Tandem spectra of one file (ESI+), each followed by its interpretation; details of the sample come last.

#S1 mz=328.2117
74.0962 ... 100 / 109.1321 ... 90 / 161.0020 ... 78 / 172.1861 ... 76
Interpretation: Ion formula probably C17H30NO5+. This ion alone may not settle the call. Some main peaks are unassigned, so the spectrum may be mixed. The spectrum may be mixed. tR 1739 s. Collision energy 30.

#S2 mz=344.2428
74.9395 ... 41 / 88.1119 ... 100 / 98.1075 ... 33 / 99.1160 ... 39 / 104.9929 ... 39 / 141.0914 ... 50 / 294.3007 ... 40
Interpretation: Ion formula probably C18H34NO5+. The spectrum may be mixed. tR 1737 s. Collision energy 30.

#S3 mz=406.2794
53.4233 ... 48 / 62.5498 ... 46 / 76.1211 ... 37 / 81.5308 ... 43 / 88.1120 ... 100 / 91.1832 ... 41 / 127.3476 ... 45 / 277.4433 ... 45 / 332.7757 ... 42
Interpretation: Ion formula probably C20H40NO7+. This scan alone may not settle the call. Some main peaks are unassigned, so the spectrum may be mixed. The spectrum may be mixed. tR 1740 s. Collision energy 30.

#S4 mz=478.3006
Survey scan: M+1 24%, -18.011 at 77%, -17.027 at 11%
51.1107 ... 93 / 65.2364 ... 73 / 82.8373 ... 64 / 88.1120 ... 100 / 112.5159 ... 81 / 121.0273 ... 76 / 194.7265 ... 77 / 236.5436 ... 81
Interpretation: Ion formula probably C23H44NO9+. This ion alone may not settle the call. Some main peaks are unassigned, so the spectrum may be mixed. tR 1737 s. Collision energy 30.

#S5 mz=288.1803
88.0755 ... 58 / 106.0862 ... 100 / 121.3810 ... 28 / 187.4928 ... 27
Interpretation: Composition C14H26NO5+; not identified further. The spectrum may be mixed. tR 1740 s. Collision energy 30.

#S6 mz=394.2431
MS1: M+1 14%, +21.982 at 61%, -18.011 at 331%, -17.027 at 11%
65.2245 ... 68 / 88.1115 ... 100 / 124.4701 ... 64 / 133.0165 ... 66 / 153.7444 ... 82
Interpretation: Ion formula probably C18H36NO8+. This ion alone may not settle the call. Some main peaks are unassigned, so the spectrum may be mixed. tR 1739 s. Collision energy 30.

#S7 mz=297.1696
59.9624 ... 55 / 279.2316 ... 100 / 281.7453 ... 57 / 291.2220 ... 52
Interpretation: Ion formula probably C16H25O5+. This ion alone may not settle the call. Some main peaks are unassigned, so the spectrum may be mixed. The spectrum may be mixed. tR 1738 s. Collision energy 30.

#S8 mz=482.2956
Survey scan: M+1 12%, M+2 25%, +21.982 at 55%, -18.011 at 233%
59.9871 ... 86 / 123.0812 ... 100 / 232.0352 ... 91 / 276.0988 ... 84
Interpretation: Ion formula probably C22H44NO10+. This ion alone may not settle the call. tR 1740 s. Collision energy 30.

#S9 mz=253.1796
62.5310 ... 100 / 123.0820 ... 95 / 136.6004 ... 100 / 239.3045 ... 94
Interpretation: Composition C15H25O3+; not identified further. This scan alone may not settle the call. Some main peaks are unassigned, so the spectrum may be mixed. The spectrum may be mixed. tR 1741 s. Collision energy 30.

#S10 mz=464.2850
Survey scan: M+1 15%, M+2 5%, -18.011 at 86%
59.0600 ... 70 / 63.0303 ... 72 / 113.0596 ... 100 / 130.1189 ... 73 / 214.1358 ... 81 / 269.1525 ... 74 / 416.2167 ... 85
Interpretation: Ion formula probably C22H42NO9+. This scan alone may not settle the call. Some main peaks are unassigned, so the spectrum may be mixed. tR 1738 s. Collision energy 30.

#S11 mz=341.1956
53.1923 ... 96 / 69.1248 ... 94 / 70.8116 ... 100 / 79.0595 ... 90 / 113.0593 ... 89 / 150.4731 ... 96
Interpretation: Ion formula probably C18H29O6+. This scan alone may not settle the call. Some main peaks are unassigned, so the spectrum may be mixed. The spectrum may be mixed. tR 1737 s. Collision energy 30.

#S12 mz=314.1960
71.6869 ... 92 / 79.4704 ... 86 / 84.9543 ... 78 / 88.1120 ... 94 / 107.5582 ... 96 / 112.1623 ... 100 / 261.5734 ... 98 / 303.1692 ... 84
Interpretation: Ion formula probably C16H28NO5+. This ion alone may not settle the call. Some main peaks are unassigned, so the spectrum may be mixed. The spectrum may be mixed. tR 1739 s. Collision energy 30.

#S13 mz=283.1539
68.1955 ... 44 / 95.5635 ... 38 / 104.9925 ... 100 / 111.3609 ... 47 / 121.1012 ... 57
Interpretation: Precursor loses C6H10O5 to 121.1012. Ion formula probably C15H23O5+. This ion alone may not settle the call. Some main peaks are unassigned, so the spectrum may be mixed. The spectrum may be mixed. tR 1738 s. Collision energy 30.

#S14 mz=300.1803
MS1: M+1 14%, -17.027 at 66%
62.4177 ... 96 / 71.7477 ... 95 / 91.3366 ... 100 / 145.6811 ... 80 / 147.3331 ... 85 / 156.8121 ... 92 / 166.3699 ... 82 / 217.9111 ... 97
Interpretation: Ion formula probably C15H26NO5+. This scan alone may not settle the call. Some main peaks are unassigned, so the spectrum may be mixed. tR 1740 s. Collision energy 30.

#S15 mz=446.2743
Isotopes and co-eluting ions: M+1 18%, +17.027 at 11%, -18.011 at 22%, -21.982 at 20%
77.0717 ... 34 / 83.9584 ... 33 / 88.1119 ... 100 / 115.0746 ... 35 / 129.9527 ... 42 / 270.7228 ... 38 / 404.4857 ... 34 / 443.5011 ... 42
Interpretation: Ion formula probably C22H40NO8+. This scan alone may not settle the call. Some main peaks are unassigned, so the spectrum may be mixed. tR 1738 s. Collision energy 30.

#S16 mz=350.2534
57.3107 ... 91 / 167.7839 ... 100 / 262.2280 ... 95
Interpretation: Ion formula probably C17H36NO6+. This scan alone may not settle the call. Some main peaks are unassigned, so the spectrum may be mixed. The spectrum may be mixed. tR 1739 s. Collision energy 30.

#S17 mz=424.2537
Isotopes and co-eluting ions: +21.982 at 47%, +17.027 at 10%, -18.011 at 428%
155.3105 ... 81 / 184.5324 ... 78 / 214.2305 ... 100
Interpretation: Ion formula probably C19H38NO9+. This ion alone may not settle the call. Some main peaks are unassigned, so the spectrum may be mixed. tR 1738 s. Collision energy 30.

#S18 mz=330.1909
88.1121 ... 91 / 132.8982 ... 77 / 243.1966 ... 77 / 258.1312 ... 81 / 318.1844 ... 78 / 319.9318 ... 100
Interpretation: Composition C16H28NO6+; not identified further. This scan alone may not settle the call. Some main peaks are unassigned, so the spectrum may be mixed. The spectrum may be mixed. tR 1737 s. Collision energy 30.

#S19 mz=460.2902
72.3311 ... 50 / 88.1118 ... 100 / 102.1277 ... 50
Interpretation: Ion formula probably C23H42NO8+. This scan alone may not settle the call. The spectrum may be mixed. tR 1741 s. Collision energy 30.

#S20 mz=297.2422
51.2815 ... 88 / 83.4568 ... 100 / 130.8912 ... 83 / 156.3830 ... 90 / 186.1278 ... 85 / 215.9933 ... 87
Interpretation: Ion formula probably C18H33O3+. This scan alone may not settle the call. Some main peaks are unassigned, so the spectrum may be mixed. The spectrum may be mixed. tR 1739 s. Collision energy 30.

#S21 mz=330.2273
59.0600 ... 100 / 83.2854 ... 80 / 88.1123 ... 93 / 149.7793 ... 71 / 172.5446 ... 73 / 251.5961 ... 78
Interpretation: Composition C17H32NO5+; not identified further. This scan alone may not settle the call. Some main peaks are unassigned, so the spectrum may be mixed. The spectrum may be mixed. tR 1740 s. Collision energy 30.

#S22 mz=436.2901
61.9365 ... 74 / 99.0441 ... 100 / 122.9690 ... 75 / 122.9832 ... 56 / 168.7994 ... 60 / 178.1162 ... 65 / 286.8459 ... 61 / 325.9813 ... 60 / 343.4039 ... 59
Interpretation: Ion formula probably C21H42NO8+. This ion alone may not settle the call. Some main peaks are unassigned, so the spectrum may be mixed. The spectrum may be mixed. tR 1739 s. Collision energy 30.

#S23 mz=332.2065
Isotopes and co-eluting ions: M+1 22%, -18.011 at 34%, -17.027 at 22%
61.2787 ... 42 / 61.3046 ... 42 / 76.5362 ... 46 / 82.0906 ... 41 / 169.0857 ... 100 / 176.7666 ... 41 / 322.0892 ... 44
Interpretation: Ion formula probably C16H30NO6+. This scan alone may not settle the call. Some main peaks are unassigned, so the spectrum may be mixed. tR 1738 s. Collision energy 30.

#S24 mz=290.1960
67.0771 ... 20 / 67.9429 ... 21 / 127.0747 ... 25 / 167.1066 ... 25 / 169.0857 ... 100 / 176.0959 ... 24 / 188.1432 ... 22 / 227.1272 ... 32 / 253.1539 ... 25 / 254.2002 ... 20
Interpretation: Ion formula probably C14H28NO5+. This scan alone may not settle the call. Some main peaks are unassigned, so the spectrum may be mixed. The spectrum may be mixed. tR 1741 s. Collision energy 30.

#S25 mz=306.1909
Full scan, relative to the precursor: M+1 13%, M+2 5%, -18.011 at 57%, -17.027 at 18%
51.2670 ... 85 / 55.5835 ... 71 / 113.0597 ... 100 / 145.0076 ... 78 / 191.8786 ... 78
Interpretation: Ion formula probably C14H28NO6+. This scan alone may not settle the call. Some main peaks are unassigned, so the spectrum may be mixed. tR 1737 s. Collision energy 30.

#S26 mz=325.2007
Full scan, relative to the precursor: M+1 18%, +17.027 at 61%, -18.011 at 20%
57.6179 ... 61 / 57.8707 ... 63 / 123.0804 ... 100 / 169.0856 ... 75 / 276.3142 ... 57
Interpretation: Ion formula probably C18H29O5+. Some main peaks are unassigned, so the spectrum may be mixed. tR 1737 s. Collision energy 30.

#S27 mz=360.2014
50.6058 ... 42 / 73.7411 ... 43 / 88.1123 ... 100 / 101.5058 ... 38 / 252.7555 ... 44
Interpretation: Ion formula probably C17H30NO7+. This scan alone may not settle the call. Some main peaks are unassigned, so the spectrum may be mixed. The spectrum may be mixed. tR 1740 s. Collision energy 30.

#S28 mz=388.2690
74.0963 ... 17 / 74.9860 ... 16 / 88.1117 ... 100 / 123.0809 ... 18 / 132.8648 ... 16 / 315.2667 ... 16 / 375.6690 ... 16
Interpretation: Ion formula probably C20H38NO6+. This scan alone may not settle the call. The spectrum may be mixed. tR 1737 s. Collision energy 30.

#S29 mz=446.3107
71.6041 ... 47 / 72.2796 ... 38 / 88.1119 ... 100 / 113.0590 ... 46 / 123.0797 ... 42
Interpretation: Ion formula probably C23H44NO7+. This scan alone may not settle the call. The spectrum may be mixed. tR 1740 s. Collision energy 30.

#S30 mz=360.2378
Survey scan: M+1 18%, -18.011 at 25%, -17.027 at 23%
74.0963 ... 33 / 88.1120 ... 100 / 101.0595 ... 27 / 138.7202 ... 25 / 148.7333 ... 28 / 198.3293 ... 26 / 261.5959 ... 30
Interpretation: Ion formula probably C18H34NO6+. tR 1738 s. Collision energy 30.

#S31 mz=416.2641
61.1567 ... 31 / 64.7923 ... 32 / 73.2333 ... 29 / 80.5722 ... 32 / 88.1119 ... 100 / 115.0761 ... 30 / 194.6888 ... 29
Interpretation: Ion formula probably C21H38NO7+. This ion alone may not settle the call. Some main peaks are unassigned, so the spectrum may be mixed. The spectrum may be mixed. tR 1737 s. Collision energy 30.

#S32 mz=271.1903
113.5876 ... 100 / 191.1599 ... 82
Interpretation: Composition C15H27O4+; not identified further. This scan alone may not settle the call. Some main peaks are unassigned, so the spectrum may be mixed. The spectrum may be mixed. tR 1738 s. Collision energy 30.

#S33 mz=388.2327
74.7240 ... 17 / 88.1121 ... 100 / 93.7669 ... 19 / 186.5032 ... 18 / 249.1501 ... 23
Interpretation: Ion formula probably C19H34NO7+. This scan alone may not settle the call. The spectrum may be mixed. tR 1740 s. Collision energy 30.

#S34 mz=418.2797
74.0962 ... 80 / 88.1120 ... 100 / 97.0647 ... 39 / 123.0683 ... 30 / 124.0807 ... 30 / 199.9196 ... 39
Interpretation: Composition C21H40NO7+; not identified further. This scan alone may not settle the call. The spectrum may be mixed. tR 1737 s. Collision energy 30.

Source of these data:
Source: Caenorhabditis elegans
Acquired on: Thermo Orbitrap ID-X Tribrid
Run details: material: whole worms (day 1 adults); method: positive mode lipidomics, C18; time: day 1 adult; genotype: osm-8(dr170) ptr-23(dr180) double mutant; medium: NGM plates with OP50, 51 mM NaCl; chromatography: Reversed phase; Thermo Accucore Vanquish C18+ UHPLC (100 x 2.1mm, 1.5um)
Data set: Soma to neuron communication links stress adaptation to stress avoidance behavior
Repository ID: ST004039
